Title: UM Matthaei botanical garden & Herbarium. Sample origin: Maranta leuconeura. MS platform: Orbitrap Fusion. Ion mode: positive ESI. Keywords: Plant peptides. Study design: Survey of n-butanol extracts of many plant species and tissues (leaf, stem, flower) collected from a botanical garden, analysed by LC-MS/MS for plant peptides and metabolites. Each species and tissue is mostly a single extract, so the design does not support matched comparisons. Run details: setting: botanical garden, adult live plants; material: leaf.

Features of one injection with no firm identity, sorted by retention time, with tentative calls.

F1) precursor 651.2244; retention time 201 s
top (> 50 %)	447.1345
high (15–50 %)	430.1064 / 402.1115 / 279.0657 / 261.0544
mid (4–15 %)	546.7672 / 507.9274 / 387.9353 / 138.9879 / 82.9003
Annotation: Ion formula probably C26H39N2O17+. This ion alone may not settle the call. Confidence 0.59.
Annotated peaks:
  447.1345 = C15H27O15+
  279.0657 = C17H11O4+
  261.0544 = C17H9O3+
  138.9879 = C2H3O7+

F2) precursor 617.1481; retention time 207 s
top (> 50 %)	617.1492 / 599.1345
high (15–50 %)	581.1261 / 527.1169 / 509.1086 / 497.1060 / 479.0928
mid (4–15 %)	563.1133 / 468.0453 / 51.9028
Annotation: Ion formula C27H30NaO15+; adduct and structure open. Likely class: Flavonoids. Confidence 1.00.
Annotated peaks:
  617.1492 = precursor
  479.0928 = C23H20NaO10+

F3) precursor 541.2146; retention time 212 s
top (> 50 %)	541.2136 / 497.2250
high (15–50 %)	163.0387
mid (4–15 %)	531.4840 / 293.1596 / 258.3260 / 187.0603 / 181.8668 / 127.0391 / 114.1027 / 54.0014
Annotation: Precursor loses CO2 to 497.2250. Small ions: 127.0391 C6H7O3+, 114.1027 C5H12N3+. Tentative formulas, best first: C22H37O15+, score 0.18; C23H33N4O11+, score 0.08. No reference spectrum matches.

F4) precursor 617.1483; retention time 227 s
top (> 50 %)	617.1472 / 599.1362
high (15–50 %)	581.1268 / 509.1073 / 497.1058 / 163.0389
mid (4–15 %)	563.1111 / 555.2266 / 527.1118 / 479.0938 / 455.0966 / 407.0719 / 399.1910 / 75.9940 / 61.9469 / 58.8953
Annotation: Likely Vicenin 2, O=c1cc(-c2ccc(O)cc2)oc2c(C3OC(CO)C(O)C(O)C3O)c(O)c(C3OC(CO)C(O)C(O)C3O)c(O)c12 (C27H30O15, [M+Na]+). Likely class: Flavonoids. Confidence 0.80.
Chance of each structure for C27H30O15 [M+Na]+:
  Vicenin 2, O=c1cc(-c2ccc(O)cc2)oc2c(C3OC(CO)C(O)C(O)C3O)c(O)c(C3OC(CO)C(O)C(O)C3O)c(O)c12 0.80
  O=c1c(-c2ccc(O)cc2)coc2c(C3OC(CO)C(O)C(O)C3O)c(O)c(C3OC(CO)C(O)C(O)C3O)c(O)c12 0.04
  none of these 0.16
Annotated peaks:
  617.1472 = precursor
  599.1362 = C27H28NaO14+ (H2O lost)
  479.0938 = C23H20NaO10+
  163.0389 = C9H7O3+

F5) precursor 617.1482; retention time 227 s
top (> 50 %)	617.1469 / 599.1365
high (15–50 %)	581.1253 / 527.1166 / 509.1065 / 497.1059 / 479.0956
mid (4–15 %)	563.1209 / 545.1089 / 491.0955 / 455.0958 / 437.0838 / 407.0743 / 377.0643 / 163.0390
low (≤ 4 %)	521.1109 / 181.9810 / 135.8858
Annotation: Likely Vicenin 2, O=c1cc(-c2ccc(O)cc2)oc2c(C3OC(CO)C(O)C(O)C3O)c(O)c(C3OC(CO)C(O)C(O)C3O)c(O)c12 (C27H30O15, [M+Na]+). Confidence 0.82.
Chance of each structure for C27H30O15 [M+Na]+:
  Vicenin 2, O=c1cc(-c2ccc(O)cc2)oc2c(C3OC(CO)C(O)C(O)C3O)c(O)c(C3OC(CO)C(O)C(O)C3O)c(O)c12 0.82
  O=c1c(-c2ccc(O)cc2)coc2c(C3OC(CO)C(O)C(O)C3O)c(O)c(C3OC(CO)C(O)C(O)C3O)c(O)c12 0.04
  none of these 0.14
Annotated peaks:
  617.1469 = precursor
  599.1365 = C27H28NaO14+ (H2O lost)
  455.0958 = C21H20NaO10+
  437.0838 = C21H18NaO9+
  407.0743 = C20H16NaO8+
  377.0643 = C19H14NaO7+
  163.0390 = C9H7O3+

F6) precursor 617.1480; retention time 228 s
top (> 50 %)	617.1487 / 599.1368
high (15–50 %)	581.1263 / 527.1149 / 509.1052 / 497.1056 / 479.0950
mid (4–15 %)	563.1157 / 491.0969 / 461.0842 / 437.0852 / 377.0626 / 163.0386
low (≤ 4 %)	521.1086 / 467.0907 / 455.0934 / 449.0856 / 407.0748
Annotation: Likely Vicenin 2, O=c1cc(-c2ccc(O)cc2)oc2c(C3OC(CO)C(O)C(O)C3O)c(O)c(C3OC(CO)C(O)C(O)C3O)c(O)c12 (C27H30O15, [M+Na]+). Likely class: Flavonoids. Confidence 0.83.
Chance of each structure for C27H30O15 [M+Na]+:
  Vicenin 2, O=c1cc(-c2ccc(O)cc2)oc2c(C3OC(CO)C(O)C(O)C3O)c(O)c(C3OC(CO)C(O)C(O)C3O)c(O)c12 0.83
  O=c1c(-c2ccc(O)cc2)coc2c(C3OC(CO)C(O)C(O)C3O)c(O)c(C3OC(CO)C(O)C(O)C3O)c(O)c12 0.04
  none of these 0.13
Annotated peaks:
  617.1487 = precursor
  599.1368 = C27H28NaO14+ (H2O lost)
  527.1149 = C24H24NaO12+ (C3H6O3 lost)
  509.1052 = C24H22NaO11+
  497.1056 = C23H22NaO11+
  479.0950 = C23H20NaO10+
  437.0852 = C21H18NaO9+
  377.0626 = C19H14NaO7+
  163.0386 = C9H7O3+

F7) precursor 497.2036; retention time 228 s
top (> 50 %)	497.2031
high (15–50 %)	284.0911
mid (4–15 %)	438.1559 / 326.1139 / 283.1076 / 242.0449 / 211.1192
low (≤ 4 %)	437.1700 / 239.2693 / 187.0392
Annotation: Tentative formulas, best first: C25H29N4O7+, score 0.08. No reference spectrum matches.

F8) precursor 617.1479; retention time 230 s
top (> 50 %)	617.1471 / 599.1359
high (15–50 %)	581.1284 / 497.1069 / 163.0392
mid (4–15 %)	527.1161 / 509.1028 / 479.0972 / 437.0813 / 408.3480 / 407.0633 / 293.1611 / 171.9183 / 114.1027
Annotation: Likely Vicenin 2, O=c1cc(-c2ccc(O)cc2)oc2c(C3OC(CO)C(O)C(O)C3O)c(O)c(C3OC(CO)C(O)C(O)C3O)c(O)c12 (C27H30O15, [M+Na]+). Confidence 0.77.
Chance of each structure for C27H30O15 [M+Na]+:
  Vicenin 2, O=c1cc(-c2ccc(O)cc2)oc2c(C3OC(CO)C(O)C(O)C3O)c(O)c(C3OC(CO)C(O)C(O)C3O)c(O)c12 0.77
  O=c1c(-c2ccc(O)cc2)coc2c(C3OC(CO)C(O)C(O)C3O)c(O)c(C3OC(CO)C(O)C(O)C3O)c(O)c12 0.04
  none of these 0.19
Annotated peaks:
  617.1471 = precursor
  599.1359 = C27H28NaO14+ (H2O lost)
  407.0633 = C18H15O11+
  163.0392 = C9H7O3+

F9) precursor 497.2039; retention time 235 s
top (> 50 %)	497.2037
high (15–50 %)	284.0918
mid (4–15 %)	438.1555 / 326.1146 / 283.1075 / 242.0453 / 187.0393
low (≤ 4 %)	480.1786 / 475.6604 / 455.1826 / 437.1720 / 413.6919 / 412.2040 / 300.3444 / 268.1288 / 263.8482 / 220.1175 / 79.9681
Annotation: Precursor loses NH3 to 480.1786. Tentative formulas, best first: C25H29N4O7+, score 0.34. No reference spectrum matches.

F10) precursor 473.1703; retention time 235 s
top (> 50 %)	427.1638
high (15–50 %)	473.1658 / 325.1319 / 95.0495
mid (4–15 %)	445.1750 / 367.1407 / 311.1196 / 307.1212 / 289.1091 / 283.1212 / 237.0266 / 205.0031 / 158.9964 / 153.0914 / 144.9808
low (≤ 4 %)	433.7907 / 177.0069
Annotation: Precursor loses CH2O2 to 427.1638. Small ions: 95.0495 C6H7O+. Tentative formulas, best first: C19H29N4O8S+, score 0.16. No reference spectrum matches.

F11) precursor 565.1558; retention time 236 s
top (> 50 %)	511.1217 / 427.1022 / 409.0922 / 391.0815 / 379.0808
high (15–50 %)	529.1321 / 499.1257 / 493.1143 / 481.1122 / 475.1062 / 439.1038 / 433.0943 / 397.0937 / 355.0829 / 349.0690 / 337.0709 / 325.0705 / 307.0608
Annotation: Ion formula C26H29O14+; adduct and structure open. Confidence 1.00.
Annotated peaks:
  529.1321 = C26H25O12+ (2 H2O lost)
  511.1217 = C26H23O11+ (3 H2O lost)
  499.1257 = C25H23O11+ (CH6O3 lost)
  493.1143 = C26H21O10+ (H8O4 lost)
  481.1122 = C25H21O10+ (CH8O4 lost)
  439.1038 = C23H19O9+
  433.0943 = C24H17O8+
  427.1022 = C22H19O9+
  397.0937 = C21H17O8+
  355.0829 = C19H15O7+
  337.0709 = C19H13O6+
  325.0705 = C18H13O6+
  307.0608 = C18H11O5+

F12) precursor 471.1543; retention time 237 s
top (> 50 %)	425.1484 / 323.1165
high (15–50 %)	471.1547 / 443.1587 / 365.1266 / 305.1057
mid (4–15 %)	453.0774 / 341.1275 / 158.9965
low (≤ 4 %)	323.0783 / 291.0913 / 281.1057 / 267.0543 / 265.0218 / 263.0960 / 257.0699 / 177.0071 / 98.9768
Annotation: Precursor loses CO to 443.1587, CH2O2 to 425.1484. Tentative formulas, best first: C18H31O12S+, score 0.18; C19H27N4O8S+, score 0.12. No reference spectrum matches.

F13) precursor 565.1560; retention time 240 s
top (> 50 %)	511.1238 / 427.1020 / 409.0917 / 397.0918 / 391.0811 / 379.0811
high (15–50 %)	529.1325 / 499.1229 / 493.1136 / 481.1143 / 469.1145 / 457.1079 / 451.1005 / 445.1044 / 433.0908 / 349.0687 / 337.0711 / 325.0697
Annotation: Ion formula C26H29O14+; adduct and structure open. Likely class: Flavonoids. Confidence 1.00.
Annotated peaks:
  529.1325 = C26H25O12+ (2 H2O lost)
  511.1238 = C26H23O11+ (3 H2O lost)
  499.1229 = C25H23O11+ (CH6O3 lost)
  493.1136 = C26H21O10+ (H8O4 lost)
  481.1143 = C25H21O10+ (CH8O4 lost)
  469.1145 = C24H21O10+ (C2H8O4 lost)
  451.1005 = C24H19O9+
  433.0908 = C24H17O8+
  427.1020 = C22H19O9+
  397.0918 = C21H17O8+
  337.0711 = C19H13O6+
  325.0697 = C18H13O6+

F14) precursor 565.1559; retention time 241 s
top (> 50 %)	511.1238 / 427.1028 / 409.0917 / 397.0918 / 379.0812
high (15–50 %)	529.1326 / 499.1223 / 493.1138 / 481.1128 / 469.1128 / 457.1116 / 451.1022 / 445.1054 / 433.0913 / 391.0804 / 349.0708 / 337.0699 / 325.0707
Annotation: Ion formula C26H29O14+; adduct and structure open. Likely class: Flavonoids. Confidence 1.00.
Annotated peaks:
  529.1326 = C26H25O12+ (2 H2O lost)
  511.1238 = C26H23O11+ (3 H2O lost)
  499.1223 = C25H23O11+ (CH6O3 lost)
  493.1138 = C26H21O10+ (H8O4 lost)
  481.1128 = C25H21O10+ (CH8O4 lost)
  469.1128 = C24H21O10+ (C2H8O4 lost)
  457.1116 = C23H21O10+
  451.1022 = C24H19O9+
  433.0913 = C24H17O8+
  427.1028 = C22H19O9+
  397.0918 = C21H17O8+
  337.0699 = C19H13O6+
  325.0707 = C18H13O6+

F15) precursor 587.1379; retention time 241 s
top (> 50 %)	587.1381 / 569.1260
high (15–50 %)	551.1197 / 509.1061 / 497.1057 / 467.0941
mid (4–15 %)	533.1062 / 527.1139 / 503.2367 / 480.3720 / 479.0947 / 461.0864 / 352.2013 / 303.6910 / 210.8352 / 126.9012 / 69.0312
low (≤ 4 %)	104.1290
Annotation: Tentatively Schaftoside, O=c1cc(-c2ccc(O)cc2)oc2c(C3OCC(O)C(O)C3O)c(O)c(C3OC(CO)C(O)C(O)C3O)c(O)c12 (C26H28O14, [M+Na]+). Likely class: Flavonoids. Confidence 0.61.
Chance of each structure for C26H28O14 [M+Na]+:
  Schaftoside, O=c1cc(-c2ccc(O)cc2)oc2c(C3OCC(O)C(O)C3O)c(O)c(C3OC(CO)C(O)C(O)C3O)c(O)c12 0.61
  Isoschaftoside, O=c1cc(-c2ccc(O)cc2)oc2c(C3OC(CO)C(O)C(O)C3O)c(O)c(C3OCC(O)C(O)C3O)c(O)c12 0.11
  COc1ccc(-c2cc(=O)c3c(O)c(C4OCC(O)C(O)C4O)c(O)c(C4OCC(O)C(O)C4O)c3o2)cc1O 0.03
  none of these 0.25
Annotated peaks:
  587.1381 = precursor
  569.1260 = C26H26NaO13+ (H2O lost)
  527.1139 = C24H24NaO12+ (C2H4O2 lost)
  479.0947 = C23H20NaO10+
  467.0941 = C22H20NaO10+
  69.0312 = C2H6NaO+

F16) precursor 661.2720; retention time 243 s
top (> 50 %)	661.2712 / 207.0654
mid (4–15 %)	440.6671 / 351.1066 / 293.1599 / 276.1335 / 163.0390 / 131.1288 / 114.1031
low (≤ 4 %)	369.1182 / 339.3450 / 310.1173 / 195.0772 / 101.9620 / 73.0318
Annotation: Ion formula probably C30H45O16+. This ion alone may not settle the call. Confidence 0.61.
Annotated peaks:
  661.2712 = precursor
  369.1182 = C17H21O9+
  351.1066 = C17H19O8+
  293.1599 = C13H25O7+
  207.0654 = C11H11O4+
  163.0390 = C9H7O3+

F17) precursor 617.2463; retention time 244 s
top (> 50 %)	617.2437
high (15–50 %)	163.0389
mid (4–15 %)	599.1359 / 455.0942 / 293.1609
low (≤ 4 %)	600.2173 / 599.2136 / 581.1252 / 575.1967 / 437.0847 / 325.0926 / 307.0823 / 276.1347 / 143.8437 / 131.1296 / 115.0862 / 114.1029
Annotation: Ion formula probably C29H37N4O11+. This ion alone may not settle the call. Confidence 0.86.
Annotated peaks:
  617.2437 = precursor
  600.2173 = C29H34N3O11+ (NH3 lost)
  575.1967 = C26H31N4O11+ (C3H6 lost)
  455.0942 = C21H17N3O9+•
  437.0847 = C18H17N2O11+
  276.1347 = C14H18N3O3+
  163.0389 = C9H7O3+
  131.1296 = C5H15N4+
  115.0862 = C5H11N2O+
  114.1029 = C5H12N3+

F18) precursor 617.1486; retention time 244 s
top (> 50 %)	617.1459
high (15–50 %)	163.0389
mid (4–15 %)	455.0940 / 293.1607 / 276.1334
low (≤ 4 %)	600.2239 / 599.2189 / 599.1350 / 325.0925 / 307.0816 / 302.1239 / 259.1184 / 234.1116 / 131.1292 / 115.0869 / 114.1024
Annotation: Ion formula probably C27H30NaO15+. Confidence 0.74.
Annotated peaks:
  617.1459 = precursor
  599.1350 = C27H28NaO14+ (H2O lost)
  455.0940 = C21H20NaO10+
  325.0925 = C15H17O8+
  307.0816 = C15H15O7+
  276.1334 = C14H21NaO4+•
  259.1184 = C12H19O6+
  163.0389 = C9H7O3+

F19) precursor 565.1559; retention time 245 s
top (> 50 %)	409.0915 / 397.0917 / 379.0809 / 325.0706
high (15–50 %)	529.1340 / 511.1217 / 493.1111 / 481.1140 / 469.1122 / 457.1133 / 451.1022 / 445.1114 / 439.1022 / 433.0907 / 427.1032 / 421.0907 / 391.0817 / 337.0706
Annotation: Ion formula C26H29O14+; adduct and structure open. Likely class: Flavonoids. Confidence 1.00.
Annotated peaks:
  529.1340 = C26H25O12+ (2 H2O lost)
  511.1217 = C26H23O11+ (3 H2O lost)
  493.1111 = C26H21O10+ (H8O4 lost)
  481.1140 = C25H21O10+ (CH8O4 lost)
  469.1122 = C24H21O10+ (C2H8O4 lost)
  457.1133 = C23H21O10+
  451.1022 = C24H19O9+
  445.1114 = C22H21O10+
  439.1022 = C23H19O9+
  433.0907 = C24H17O8+
  427.1032 = C22H19O9+
  421.0907 = C23H17O8+
  397.0917 = C21H17O8+
  337.0706 = C19H13O6+
  325.0706 = C18H13O6+

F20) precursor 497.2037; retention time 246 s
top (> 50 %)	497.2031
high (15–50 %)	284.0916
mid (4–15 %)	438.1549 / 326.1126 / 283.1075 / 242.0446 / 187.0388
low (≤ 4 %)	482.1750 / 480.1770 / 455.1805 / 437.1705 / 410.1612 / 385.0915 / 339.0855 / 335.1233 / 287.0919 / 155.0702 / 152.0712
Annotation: Ion formula probably C24H33O11+. A better scan would help confirm this.

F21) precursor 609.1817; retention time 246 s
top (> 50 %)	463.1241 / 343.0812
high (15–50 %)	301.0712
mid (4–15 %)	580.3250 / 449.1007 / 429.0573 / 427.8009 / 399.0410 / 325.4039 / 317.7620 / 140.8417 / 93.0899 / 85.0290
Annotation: Tentatively Diosmin, COc1ccc(-c2cc(=O)c3c(O)cc(OC4OC(COC5OC(C)C(O)C(O)C5O)C(O)C(O)C4O)cc3o2)cc1O or a related isomer (C28H32O15, [M+H]+). Likely class: Flavonoids. Confidence 0.55.
Chance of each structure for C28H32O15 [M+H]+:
  Diosmin, COc1ccc(-c2cc(=O)c3c(O)cc(OC4OC(COC5OC(C)C(O)C(O)C5O)C(O)C(O)C4O)cc3o2)cc1O 0.13
  2''-O-rhamnosylscoparin, COc1cc(-c2cc(=O)c3c(O)cc(O)c(C4OC(CO)C(O)C(O)C4OC4OC(C)C(O)C(O)C4O)c3o2)ccc1O 0.03
  none of these 0.84
Annotated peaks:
  463.1241 = C22H23O11+
  399.0410 = C12H15O15+
  343.0812 = C18H15O7+
  301.0712 = C16H13O6+
  85.0290 = C4H5O2+

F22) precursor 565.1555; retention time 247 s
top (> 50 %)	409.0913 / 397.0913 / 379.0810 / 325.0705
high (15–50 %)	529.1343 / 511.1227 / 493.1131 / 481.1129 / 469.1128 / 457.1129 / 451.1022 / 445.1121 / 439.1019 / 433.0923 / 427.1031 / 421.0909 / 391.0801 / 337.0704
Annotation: Ion formula C26H29O14+; adduct and structure open. Likely class: Flavonoids. Confidence 1.00.
Annotated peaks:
  529.1343 = C26H25O12+ (2 H2O lost)
  511.1227 = C26H23O11+ (3 H2O lost)
  493.1131 = C26H21O10+ (H8O4 lost)
  481.1129 = C25H21O10+ (CH8O4 lost)
  469.1128 = C24H21O10+ (C2H8O4 lost)
  457.1129 = C23H21O10+
  451.1022 = C24H19O9+
  445.1121 = C22H21O10+
  439.1019 = C23H19O9+
  433.0923 = C24H17O8+
  427.1031 = C22H19O9+
  421.0909 = C23H17O8+
  397.0913 = C21H17O8+
  337.0704 = C19H13O6+
  325.0705 = C18H13O6+

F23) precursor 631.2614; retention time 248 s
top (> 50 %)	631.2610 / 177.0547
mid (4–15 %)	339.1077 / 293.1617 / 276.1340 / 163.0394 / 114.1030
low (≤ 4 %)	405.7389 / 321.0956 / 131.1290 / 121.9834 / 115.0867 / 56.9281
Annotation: C29H43O15+; most likely C29H42O15 as [M+H]+. No structure assigned. A better scan would help confirm this. Confidence 0.76.
Annotated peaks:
  631.2610 = precursor
  339.1077 = C16H19O8+
  321.0956 = C16H17O7+
  177.0547 = C10H9O3+
  163.0394 = C9H7O3+

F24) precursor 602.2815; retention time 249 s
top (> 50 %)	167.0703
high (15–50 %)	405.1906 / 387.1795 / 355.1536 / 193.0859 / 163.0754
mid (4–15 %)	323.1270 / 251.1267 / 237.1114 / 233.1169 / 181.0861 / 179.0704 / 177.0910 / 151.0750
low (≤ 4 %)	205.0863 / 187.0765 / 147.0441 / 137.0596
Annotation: Tentatively COc1cc(CC(CO)C(COC2OC(CO)C(O)C(O)C2O)Cc2cc(OC)c(O)c(OC)c2)cc(OC)c1O or a related isomer (C28H40O13, [M+NH4]+). Likely class: Lignan glycosides. Confidence 0.51.
Chance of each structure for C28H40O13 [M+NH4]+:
  COc1cc(CC(CO)C(COC2OC(CO)C(O)C(O)C2O)Cc2cc(OC)c(O)c(OC)c2)cc(OC)c1O 0.23
  COCC(Cc1cc(OC)c(O)c(OC)c1)C(COC1OC(CO)C(O)C(O)C1O)Cc1cc(O)c(O)c(OC)c1 0.04
  COc1cc(CC(CO)C(CO)Cc2cc(OC)c(OC3OC(CO)C(O)C(O)C3O)c(OC)c2)cc(OC)c1O 0.03
  none of these 0.70
Annotated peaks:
  405.1906 = C22H29O7+
  323.1270 = C20H19O4+
  237.1114 = C13H17O4+
  233.1169 = C14H17O3+
  193.0859 = C11H13O3+
  181.0861 = C10H13O3+
  179.0704 = C10H11O3+
  177.0910 = C11H13O2+
  167.0703 = C9H11O3+
  163.0754 = C10H11O2+
  151.0750 = C9H11O2+

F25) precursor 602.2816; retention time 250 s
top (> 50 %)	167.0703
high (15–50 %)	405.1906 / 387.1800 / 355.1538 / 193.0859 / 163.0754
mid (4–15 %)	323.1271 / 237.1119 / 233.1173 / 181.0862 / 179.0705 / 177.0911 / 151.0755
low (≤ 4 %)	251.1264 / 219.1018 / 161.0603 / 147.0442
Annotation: Tentatively COc1cc(CC(CO)C(COC2OC(CO)C(O)C(O)C2O)Cc2cc(OC)c(O)c(OC)c2)cc(OC)c1O or a related isomer (C28H40O13, [M+NH4]+). Likely class: Lignan glycosides. Confidence 0.51.
Chance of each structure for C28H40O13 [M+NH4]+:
  COc1cc(CC(CO)C(COC2OC(CO)C(O)C(O)C2O)Cc2cc(OC)c(O)c(OC)c2)cc(OC)c1O 0.23
  COCC(Cc1cc(OC)c(O)c(OC)c1)C(COC1OC(CO)C(O)C(O)C1O)Cc1cc(O)c(O)c(OC)c1 0.04
  COc1cc(CC(CO)C(CO)Cc2cc(OC)c(OC3OC(CO)C(O)C(O)C3O)c(OC)c2)cc(OC)c1O 0.03
  none of these 0.70
Annotated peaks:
  405.1906 = C22H29O7+
  323.1271 = C20H19O4+
  237.1119 = C13H17O4+
  233.1173 = C14H17O3+
  193.0859 = C11H13O3+
  181.0862 = C10H13O3+
  179.0705 = C10H11O3+
  177.0911 = C11H13O2+
  167.0703 = C9H11O3+
  163.0754 = C10H11O2+
  151.0755 = C9H11O2+
